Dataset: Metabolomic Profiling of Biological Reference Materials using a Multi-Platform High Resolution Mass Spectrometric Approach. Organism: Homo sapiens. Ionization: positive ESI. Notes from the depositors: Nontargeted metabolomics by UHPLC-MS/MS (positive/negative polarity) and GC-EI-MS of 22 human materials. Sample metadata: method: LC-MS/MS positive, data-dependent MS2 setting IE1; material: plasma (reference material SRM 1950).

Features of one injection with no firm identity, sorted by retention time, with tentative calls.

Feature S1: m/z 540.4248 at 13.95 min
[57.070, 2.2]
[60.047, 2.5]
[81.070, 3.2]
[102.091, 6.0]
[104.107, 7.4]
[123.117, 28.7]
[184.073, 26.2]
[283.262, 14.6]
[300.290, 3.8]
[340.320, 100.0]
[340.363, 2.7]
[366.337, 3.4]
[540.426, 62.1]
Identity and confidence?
Composition C31H58NO6+; not identified further. A better scan would help confirm this.
Peak assignments: m/z 540.426 precursor; m/z 340.320 C21H42NO2+; m/z 283.262 C18H35O2+; m/z 184.073 C9H12O4+•; m/z 123.117 C9H15+; m/z 104.107 C5H14NO+; m/z 102.091 C5H12NO+

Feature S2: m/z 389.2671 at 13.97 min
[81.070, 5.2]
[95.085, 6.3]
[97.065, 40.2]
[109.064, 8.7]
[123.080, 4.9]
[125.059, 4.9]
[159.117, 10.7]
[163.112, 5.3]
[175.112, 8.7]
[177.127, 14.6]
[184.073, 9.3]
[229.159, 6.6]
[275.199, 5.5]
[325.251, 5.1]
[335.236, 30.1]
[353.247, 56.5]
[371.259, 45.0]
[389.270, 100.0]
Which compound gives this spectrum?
[M+H]+ of C24H36O4; a weak lead is 12beta-Hydroxy-3-oxochol-4-en-24-oic Acid, CC(CCC(=O)O)C1CCC2C3CCC4=CC(=O)CCC4(C)C3CC(O)C12C or something close to it.
Peak assignments: m/z 389.270 precursor; m/z 371.259 C24H35O3+ loss of H2O; m/z 353.247 C24H33O2+ loss of 2 H2O; m/z 335.236 C24H31O+ loss of 3 H2O; m/z 229.159 C16H21O+; m/z 184.073 C9H12O4+•; m/z 177.127 C12H17O+; m/z 175.112 C12H15O+; m/z 163.112 C11H15O+; m/z 159.117 C12H15+; m/z 125.059 C7H9O2+; m/z 123.080 C8H11O+; m/z 109.064 C7H9O+; m/z 97.065 C6H9O+; m/z 95.085 C7H11+; m/z 81.070 C6H9+
Candidates for C24H36O4 [M+H]+, with the chance of each: 12beta-Hydroxy-3-oxochol-4-en-24-oic Acid, CC(CCC(=O)O)C1CCC2C3CCC4=CC(=O)CCC4(C)C3CC(O)C12C, p=0.34; 6beta-Hydroxy-3-oxochol-4-en-24-oic Acid, CC(CCC(=O)O)C1CCC2C3CC(O)C4=CC(=O)CCC4(C)C3CCC12C, p=0.05; none of these, p=0.61

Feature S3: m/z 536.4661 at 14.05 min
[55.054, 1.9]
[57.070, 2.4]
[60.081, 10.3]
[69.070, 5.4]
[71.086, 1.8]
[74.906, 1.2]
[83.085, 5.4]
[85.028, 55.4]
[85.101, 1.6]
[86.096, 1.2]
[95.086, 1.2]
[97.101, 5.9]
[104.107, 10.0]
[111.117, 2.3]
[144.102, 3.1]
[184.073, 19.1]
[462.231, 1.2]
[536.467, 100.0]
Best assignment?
Low-mass fragments fit 144.102 C7H14NO2+, 104.107 C5H14NO+, 97.101 C7H13+, 85.028 C4H5O2+, 83.085 C6H11+, 69.070 C5H9+, 60.081 C3H10N+.

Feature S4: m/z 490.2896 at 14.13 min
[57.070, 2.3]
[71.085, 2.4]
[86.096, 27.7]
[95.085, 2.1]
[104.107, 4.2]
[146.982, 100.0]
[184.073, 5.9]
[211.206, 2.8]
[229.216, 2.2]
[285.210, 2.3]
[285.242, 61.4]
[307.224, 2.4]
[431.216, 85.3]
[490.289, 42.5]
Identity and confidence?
Tentatively the lipid LPC 14:0 (C22H46NO7P, [M+Na]+).
Peak assignments: m/z 490.289 precursor; m/z 431.216 C19H37NaO7P+ loss of C3H9N; m/z 285.242 C17H33O3+; m/z 146.982 C2H5NaO4P+; m/z 104.107 C5H14NO+; m/z 86.096 C5H12N+

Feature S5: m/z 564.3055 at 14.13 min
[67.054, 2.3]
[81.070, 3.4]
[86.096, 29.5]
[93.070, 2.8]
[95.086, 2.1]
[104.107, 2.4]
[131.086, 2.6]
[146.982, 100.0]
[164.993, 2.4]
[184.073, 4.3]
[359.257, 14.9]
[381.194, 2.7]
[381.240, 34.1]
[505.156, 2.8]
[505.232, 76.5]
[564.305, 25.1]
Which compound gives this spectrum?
Probably LPC 20:5, C28H48NO7P, as [M+Na]+.
Peak assignments: m/z 564.305 precursor; m/z 505.232 C25H39NaO7P+ loss of C3H9N; m/z 359.257 C23H35O3+; m/z 146.982 C2H5NaO4P+; m/z 86.096 C5H12N+

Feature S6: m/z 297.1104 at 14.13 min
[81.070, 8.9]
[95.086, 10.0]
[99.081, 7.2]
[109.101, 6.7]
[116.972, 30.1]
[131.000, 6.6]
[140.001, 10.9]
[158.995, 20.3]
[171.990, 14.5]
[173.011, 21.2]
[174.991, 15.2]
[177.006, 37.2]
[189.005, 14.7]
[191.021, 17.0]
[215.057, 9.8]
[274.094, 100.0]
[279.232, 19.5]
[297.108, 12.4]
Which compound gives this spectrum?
Low-mass fragments fit 109.101 C8H13+, 99.081 C6H11O+, 95.086 C7H11+, 81.070 C6H9+.

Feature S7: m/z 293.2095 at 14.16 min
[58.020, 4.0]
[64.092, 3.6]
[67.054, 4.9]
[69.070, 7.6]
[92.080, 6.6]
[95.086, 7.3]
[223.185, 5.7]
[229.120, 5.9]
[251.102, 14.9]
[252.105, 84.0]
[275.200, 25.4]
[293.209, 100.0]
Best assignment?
Low-mass fragments fit 95.086 C7H11+, 69.070 C5H9+, 67.054 C5H7+.

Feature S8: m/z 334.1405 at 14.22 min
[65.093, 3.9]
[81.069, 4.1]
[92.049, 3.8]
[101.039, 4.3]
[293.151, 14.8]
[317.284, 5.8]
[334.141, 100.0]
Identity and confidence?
Composition C19H21NNaO3+; not identified further. This ion alone may not settle the call.

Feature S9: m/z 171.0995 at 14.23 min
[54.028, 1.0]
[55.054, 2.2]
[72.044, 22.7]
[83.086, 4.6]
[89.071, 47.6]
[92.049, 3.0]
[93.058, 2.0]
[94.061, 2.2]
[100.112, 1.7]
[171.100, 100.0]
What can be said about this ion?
Tentative composition C12H12N+. The selected precursor is its M+1 isotope peak.

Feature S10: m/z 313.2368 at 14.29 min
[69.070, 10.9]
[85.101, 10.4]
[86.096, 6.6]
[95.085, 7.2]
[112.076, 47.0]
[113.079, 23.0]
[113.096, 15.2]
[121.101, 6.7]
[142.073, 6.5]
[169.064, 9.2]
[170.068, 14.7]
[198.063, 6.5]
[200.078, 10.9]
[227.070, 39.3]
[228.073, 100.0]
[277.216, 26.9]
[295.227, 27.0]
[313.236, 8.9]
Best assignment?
Composition C18H33O4+; not identified further. This ion alone may not settle the call. Much of the strong signal is not assigned to this ion.

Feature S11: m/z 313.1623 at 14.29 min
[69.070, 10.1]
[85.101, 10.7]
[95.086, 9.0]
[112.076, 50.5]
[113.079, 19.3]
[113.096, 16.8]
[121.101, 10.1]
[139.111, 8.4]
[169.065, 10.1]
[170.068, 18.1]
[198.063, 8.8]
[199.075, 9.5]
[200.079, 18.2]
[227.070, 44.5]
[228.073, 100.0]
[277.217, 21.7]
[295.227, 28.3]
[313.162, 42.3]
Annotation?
Composition C19H22NO3+; not identified further. The selected precursor is its M+1 isotope peak.

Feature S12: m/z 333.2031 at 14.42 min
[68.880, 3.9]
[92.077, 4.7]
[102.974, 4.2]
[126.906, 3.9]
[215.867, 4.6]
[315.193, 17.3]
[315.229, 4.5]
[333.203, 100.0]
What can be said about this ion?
Ranked ion formulas (unconfirmed): C18H30NaO4+, score 0.12. Mass differences fit H2O to 315.193.

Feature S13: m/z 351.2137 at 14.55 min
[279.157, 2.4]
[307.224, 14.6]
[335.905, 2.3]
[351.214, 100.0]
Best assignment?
Tentative composition C18H32NaO5+.
Peak assignments: m/z 351.214 precursor; m/z 307.224 C17H32NaO3+ loss of CO2; m/z 279.157 C14H24NaO4+ loss of C4H8O

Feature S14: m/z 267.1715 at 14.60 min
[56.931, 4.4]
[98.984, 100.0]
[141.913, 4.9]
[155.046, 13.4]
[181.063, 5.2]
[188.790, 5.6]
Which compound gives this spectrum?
[M+H]+ of C12H27O4P; best candidate, uncertain: Tributyl phosphate, CCCCOP(=O)(OCCCC)OCCCC.
Peak assignments: m/z 181.063 C6H14O4P+ loss of C6H14; m/z 155.046 C4H12O4P+; m/z 98.984 H4O4P+
Candidates for C12H27O4P [M+H]+, with the chance of each: Tributyl phosphate, CCCCOP(=O)(OCCCC)OCCCC, p=0.62; Triisobutyl phosphate, CC(C)COP(=O)(OCC(C)C)OCC(C)C, p=0.04; none of these, p=0.34

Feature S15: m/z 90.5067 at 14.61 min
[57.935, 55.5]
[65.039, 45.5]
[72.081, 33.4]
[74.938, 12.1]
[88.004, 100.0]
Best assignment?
Not annotated.

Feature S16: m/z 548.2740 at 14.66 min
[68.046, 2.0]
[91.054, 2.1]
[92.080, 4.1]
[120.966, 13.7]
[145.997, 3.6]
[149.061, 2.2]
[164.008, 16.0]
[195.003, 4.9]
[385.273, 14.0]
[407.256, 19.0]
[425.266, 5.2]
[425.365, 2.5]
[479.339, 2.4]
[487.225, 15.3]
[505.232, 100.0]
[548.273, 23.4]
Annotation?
Tentatively the lipid LPE 22:6 (C27H44NO7P, [M+Na]+).
Peak assignments: m/z 548.273 precursor; m/z 505.232 C25H39NaO7P+ loss of C2H5N; m/z 385.273 C25H37O3+; m/z 195.003 C3H9NaO6P+; m/z 164.008 C2H8NNaO4P+

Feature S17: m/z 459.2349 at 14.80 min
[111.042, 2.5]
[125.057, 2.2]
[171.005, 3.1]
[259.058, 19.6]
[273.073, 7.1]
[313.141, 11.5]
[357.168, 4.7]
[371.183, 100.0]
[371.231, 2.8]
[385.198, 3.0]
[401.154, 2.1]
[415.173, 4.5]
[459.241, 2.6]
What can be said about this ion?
Tentative composition C24H36NaO7+.
Peak assignments: m/z 415.173 C21H28NaO7+ loss of C3H8; m/z 371.183 C20H28NaO5+ loss of C4H8O2; m/z 357.168 C19H26NaO5+; m/z 313.141 C17H22NaO4+; m/z 273.073 C13H14NaO5+; m/z 259.058 C12H12NaO5+

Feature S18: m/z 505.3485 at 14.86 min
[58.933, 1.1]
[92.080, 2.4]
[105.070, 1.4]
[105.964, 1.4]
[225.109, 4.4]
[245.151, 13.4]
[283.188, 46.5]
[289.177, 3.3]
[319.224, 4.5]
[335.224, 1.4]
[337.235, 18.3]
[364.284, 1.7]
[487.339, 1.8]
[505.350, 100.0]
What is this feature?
No confident match or formula.

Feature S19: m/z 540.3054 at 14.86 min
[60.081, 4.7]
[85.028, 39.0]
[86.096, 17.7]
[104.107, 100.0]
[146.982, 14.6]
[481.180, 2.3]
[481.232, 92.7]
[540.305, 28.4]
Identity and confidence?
Likely formula C26H48NO7P ([M+Na]+, ion C26H48NNaO7P+).
Peak assignments: m/z 540.305 precursor; m/z 481.232 C23H39NaO7P+ loss of C3H9N; m/z 146.982 C2H5NaO4P+; m/z 104.107 C5H14NO+; m/z 86.096 C5H12N+; m/z 85.028 C4H5O2+; m/z 60.081 C3H10N+

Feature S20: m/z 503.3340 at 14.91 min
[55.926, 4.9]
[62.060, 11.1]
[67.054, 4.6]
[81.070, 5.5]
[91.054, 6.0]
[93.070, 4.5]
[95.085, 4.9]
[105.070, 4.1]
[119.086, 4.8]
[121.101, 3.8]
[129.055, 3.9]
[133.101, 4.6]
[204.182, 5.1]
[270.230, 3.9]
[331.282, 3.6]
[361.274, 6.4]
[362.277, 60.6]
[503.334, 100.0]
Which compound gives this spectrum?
Low-mass fragments fit 133.101 C10H13+, 129.055 C6H9O3+, 121.101 C9H13+, 119.086 C9H11+, 105.070 C8H9+, 95.085 C7H11+, 93.070 C7H9+, 91.054 C7H7+, 81.070 C6H9+, 67.054 C5H7+, 62.060 C2H8NO+.

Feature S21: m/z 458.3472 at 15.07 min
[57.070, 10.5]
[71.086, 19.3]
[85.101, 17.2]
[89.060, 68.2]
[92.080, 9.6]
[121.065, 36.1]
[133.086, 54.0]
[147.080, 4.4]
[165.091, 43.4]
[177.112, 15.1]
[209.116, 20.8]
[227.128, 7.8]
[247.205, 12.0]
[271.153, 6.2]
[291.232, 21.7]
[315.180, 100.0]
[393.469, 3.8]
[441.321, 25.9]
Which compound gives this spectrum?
[M+NH4]+ of C25H44O6; a weak lead is CCCCCCCCCc1ccc(OCCOCCOCCOCCOCCO)cc1 or something close to it. Likely class: Benzene and substituted derivatives.
Peak assignments: m/z 441.321 C25H45O6+ loss of NH3; m/z 315.180 C16H27O6+; m/z 271.153 C14H23O5+; m/z 247.205 C17H27O+; m/z 227.128 C12H19O4+; m/z 209.116 C12H17O3+; m/z 165.091 C10H13O2+; m/z 147.080 C10H11O+; m/z 121.065 C8H9O+; m/z 85.101 C6H13+; m/z 71.086 C5H11+; m/z 57.070 C4H9+
Candidates for C25H44O6 [M+NH4]+, with the chance of each: CCCCCCC(C)(C)c1ccc(OCCOCCOCCOCCOCCO)cc1, p=0.28; CCCCCCCCCc1ccc(OCCOCCOCCOCCOCCO)cc1, p=0.14; none of these, p=0.58

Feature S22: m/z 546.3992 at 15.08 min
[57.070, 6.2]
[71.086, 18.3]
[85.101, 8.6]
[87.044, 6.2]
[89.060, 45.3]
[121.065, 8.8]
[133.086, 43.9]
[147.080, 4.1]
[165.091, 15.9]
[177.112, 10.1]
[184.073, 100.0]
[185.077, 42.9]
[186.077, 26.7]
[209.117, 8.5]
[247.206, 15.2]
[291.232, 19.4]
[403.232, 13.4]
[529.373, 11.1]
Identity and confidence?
Mass differences fit NH3 to 529.373. Low-mass fragments fit 133.086 C6H13O3+, 121.065 C8H9O+, 89.060 C4H9O2+, 87.044 C4H7O2+, 85.101 C6H13+, 71.086 C5H11+, 57.070 C4H9+.

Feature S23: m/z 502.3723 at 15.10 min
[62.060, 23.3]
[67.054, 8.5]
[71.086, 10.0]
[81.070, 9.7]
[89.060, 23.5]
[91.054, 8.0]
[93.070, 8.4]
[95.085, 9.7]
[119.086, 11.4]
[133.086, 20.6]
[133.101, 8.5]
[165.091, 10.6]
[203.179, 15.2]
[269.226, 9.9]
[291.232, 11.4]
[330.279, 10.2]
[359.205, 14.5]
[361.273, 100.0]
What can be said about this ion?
Composition C27H52NO7+; not identified further.
Peak assignments: m/z 359.205 C18H31O7+; m/z 269.226 C20H29+; m/z 203.179 C15H23+; m/z 165.091 C10H13O2+; m/z 133.101 C10H13+; m/z 119.086 C9H11+; m/z 95.085 C7H11+; m/z 93.070 C7H9+; m/z 91.054 C7H7+; m/z 81.070 C6H9+; m/z 71.086 C5H11+; m/z 67.054 C5H7+

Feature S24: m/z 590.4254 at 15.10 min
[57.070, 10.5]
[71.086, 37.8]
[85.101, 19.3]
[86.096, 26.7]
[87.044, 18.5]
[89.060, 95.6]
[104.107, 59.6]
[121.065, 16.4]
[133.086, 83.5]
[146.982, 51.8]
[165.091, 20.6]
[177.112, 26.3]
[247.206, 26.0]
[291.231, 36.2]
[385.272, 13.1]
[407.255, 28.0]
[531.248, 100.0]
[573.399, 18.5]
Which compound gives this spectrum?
Composition C31H60NO9+; not identified further.
Peak assignments: m/z 573.399 C31H57O9+ loss of NH3; m/z 291.231 C19H31O2+; m/z 247.206 C17H27O+; m/z 165.091 C10H13O2+; m/z 121.065 C8H9O+; m/z 87.044 C4H7O2+; m/z 85.101 C6H13+; m/z 71.086 C5H11+; m/z 57.070 C4H9+

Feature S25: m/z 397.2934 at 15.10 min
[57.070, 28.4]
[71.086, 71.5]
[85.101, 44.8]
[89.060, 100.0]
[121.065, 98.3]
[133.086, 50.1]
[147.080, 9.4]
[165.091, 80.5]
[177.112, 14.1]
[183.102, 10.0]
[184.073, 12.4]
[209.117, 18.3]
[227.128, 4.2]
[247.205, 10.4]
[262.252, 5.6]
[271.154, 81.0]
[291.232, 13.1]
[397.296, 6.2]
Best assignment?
[M+H]+ of C23H40O5; a weak lead is nonoxynol 4, CCCCCCCCCc1ccc(OCCOCCOCCOCCO)cc1 or something close to it.
Peak assignments: m/z 397.296 precursor; m/z 291.232 C19H31O2+; m/z 271.154 C14H23O5+; m/z 247.205 C17H27O+; m/z 227.128 C12H19O4+; m/z 209.117 C12H17O3+; m/z 184.073 C9H12O4+•; m/z 183.102 C10H15O3+; m/z 165.091 C10H13O2+; m/z 147.080 C10H11O+; m/z 121.065 C8H9O+; m/z 85.101 C6H13+; m/z 71.086 C5H11+; m/z 57.070 C4H9+
Candidates for C23H40O5 [M+H]+, with the chance of each: CCCCCCC(C)(C)c1ccc(OCCOCCOCCOCCO)cc1, p=0.25; nonoxynol 4, CCCCCCCCCc1ccc(OCCOCCOCCOCCO)cc1, p=0.19; none of these, p=0.56
